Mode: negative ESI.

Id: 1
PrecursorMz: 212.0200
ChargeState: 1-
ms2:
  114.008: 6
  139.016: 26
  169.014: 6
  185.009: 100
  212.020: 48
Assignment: Neutral losses: HCN to 185.009. Ranked ion formulas (unconfirmed): C8H6NO6-, score 0.96. If right, neutral C8H7NO6, [M-H]-. Assuming C8H6NO6-: fragments: 185.009 C7H5O6-, 169.014 C7H5O5-. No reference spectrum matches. Retention time: 23.9 min. Energy setting: 35.

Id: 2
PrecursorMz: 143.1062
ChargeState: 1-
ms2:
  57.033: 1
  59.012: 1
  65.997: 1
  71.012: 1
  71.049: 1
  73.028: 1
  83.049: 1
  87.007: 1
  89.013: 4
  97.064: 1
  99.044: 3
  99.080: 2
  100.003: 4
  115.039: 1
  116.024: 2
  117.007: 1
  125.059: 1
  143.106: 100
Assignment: Neutral losses: C2H6O to 97.064. Fragments with one fitting formula: 73.028 C3H5O2-, 71.012 C3H3O2-, 59.012 C2H3O2-, 57.033 C3H5O-. Formula: undetermined. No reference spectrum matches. Retention time: 23.2 min. Energy setting: 35.

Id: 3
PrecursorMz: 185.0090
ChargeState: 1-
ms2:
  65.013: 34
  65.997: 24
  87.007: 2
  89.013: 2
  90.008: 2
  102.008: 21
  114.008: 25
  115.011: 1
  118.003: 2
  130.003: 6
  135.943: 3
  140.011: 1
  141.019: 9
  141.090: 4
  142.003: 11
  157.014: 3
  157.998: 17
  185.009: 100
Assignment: Neutral losses: HCN to 157.998, HNCO to 142.003, CO2 to 141.019. Fragments with one fitting formula: 87.007 C3H3O3-. Formula: undetermined. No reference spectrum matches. Retention time: 24.4 min. Energy setting: 35.

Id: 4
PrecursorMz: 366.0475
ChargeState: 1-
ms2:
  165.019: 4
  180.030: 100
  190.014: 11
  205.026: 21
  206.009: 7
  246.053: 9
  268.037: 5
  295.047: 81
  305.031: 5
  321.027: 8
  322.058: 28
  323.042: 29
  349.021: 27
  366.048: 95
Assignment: Neutral losses: NH3 to 349.021, HNCO to 323.042, CO2 to 322.058, C6H8O6 to 190.014. Ranked ion formulas (unconfirmed): C15H13ClN3O6-, score 0.13. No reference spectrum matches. Retention time: 24.6 min. Energy setting: 35.

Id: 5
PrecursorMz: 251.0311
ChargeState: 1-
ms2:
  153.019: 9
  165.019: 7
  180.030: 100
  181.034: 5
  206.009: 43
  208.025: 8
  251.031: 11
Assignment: Neutral losses: CH3NO to 206.009. Ranked ion formulas (unconfirmed): C10H7N2O6-, score 0.82. Assuming C10H7N2O6-: main product ions: 208.025 C9H6NO5-, 180.030 C8H6NO4-, 165.019 C8H5O4-, 153.019 C7H5O4-. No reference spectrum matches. Retention time: 23.8 min. Energy setting: 35.

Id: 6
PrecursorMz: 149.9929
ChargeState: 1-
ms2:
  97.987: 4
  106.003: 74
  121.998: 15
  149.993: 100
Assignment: Neutral losses: CO to 121.998, CO2 to 106.003. Formula: undetermined. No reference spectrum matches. Retention time: 23.9 min. Energy setting: 35.

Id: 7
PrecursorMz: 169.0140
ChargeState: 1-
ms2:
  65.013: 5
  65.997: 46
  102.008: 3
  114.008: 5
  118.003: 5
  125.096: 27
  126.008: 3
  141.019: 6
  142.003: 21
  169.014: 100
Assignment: Likely magnesium adduct ion: MgC7H3N3O-. Retention time: 23.8 min. Energy setting: 35.

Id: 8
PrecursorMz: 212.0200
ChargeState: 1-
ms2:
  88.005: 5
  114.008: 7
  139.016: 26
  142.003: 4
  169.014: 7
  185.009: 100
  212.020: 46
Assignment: Neutral losses: HCN to 185.009. Ranked ion formulas (unconfirmed): C8H6NO6-, score 0.92. If right, neutral C8H7NO6, [M-H]-. Assuming C8H6NO6-: assigned ions: 185.009 C7H5O6-, 169.014 C7H5O5-, 88.005 C2H2NO3-. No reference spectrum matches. Retention time: 23.1 min. Energy setting: 35.

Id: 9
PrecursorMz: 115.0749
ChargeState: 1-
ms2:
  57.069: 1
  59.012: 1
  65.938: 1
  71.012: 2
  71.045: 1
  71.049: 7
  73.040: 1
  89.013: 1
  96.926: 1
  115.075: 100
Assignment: Neutral losses: C4H8 to 59.012. Ranked ion formulas (unconfirmed): C6H11O2-, score 0.65. If right, neutral C6H12O2, [M-H]-. Assuming C6H11O2-: fragment formulas: 71.049 C4H7O-, 71.012 C3H3O2-, 59.012 C2H3O2-. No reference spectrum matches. Retention time: 23.6 min. Energy setting: 35.

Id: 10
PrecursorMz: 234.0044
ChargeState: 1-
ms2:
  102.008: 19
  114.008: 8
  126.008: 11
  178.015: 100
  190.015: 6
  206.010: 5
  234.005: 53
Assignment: Tentative composition C10H4NO6-. Retention time: 23.9 min. Energy setting: 35.

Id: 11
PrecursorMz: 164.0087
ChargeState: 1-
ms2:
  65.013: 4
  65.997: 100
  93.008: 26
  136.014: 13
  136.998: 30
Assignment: Likely magnesium adduct ion: MgC5H4N2O3-. Retention time: 24.5 min. Energy setting: 35.

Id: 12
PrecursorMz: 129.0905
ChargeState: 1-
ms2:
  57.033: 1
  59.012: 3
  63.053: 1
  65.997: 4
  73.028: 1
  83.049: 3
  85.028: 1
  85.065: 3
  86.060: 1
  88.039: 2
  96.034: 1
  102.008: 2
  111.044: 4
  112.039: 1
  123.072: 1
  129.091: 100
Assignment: Neutral losses: C2H6O to 83.049, C4H8 to 73.028. Fragments with one fitting formula: 86.060 C4H8NO-, 59.012 C2H3O2-, 57.033 C3H5O-. Formula: undetermined. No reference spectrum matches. Retention time: 23.7 min. Energy setting: 35.

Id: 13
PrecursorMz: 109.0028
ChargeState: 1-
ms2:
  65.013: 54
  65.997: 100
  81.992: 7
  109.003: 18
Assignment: Neutral losses: HNCO to 65.997, CO2 to 65.013. Formula: undetermined. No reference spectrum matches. Retention time: 23.9 min. Energy setting: 35.

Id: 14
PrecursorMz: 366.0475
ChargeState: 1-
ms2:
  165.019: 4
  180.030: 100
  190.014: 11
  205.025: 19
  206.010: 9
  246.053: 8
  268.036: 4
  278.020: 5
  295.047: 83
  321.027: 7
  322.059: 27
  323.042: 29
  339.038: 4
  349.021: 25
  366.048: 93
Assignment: Neutral losses: NH3 to 349.021, HNCO to 323.042, CO2 to 322.059, C6H8O6 to 190.014. Ranked ion formulas (unconfirmed): C15H13ClN3O6-, score 0.18. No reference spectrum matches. Retention time: 23.8 min. Energy setting: 35.

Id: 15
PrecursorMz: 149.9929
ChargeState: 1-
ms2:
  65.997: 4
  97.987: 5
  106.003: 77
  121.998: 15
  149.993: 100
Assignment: Neutral losses: CO to 121.998, CO2 to 106.003. Formula: undetermined. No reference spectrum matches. Retention time: 23.2 min. Energy setting: 35.

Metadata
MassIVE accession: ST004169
